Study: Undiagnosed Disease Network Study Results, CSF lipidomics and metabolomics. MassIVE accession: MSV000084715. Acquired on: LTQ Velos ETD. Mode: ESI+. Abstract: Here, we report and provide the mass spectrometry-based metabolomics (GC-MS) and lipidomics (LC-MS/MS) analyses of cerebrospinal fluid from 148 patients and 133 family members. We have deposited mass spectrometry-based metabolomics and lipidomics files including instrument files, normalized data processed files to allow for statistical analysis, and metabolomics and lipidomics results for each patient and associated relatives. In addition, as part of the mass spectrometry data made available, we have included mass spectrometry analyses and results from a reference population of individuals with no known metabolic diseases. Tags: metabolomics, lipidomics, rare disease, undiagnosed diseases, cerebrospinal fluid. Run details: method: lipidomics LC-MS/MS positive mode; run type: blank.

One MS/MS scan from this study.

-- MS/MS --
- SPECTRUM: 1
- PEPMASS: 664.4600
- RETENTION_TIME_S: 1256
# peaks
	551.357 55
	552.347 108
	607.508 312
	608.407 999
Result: Ion formula probably C42H64O4P+. What was isolated is the M+1 isotope of that ion.
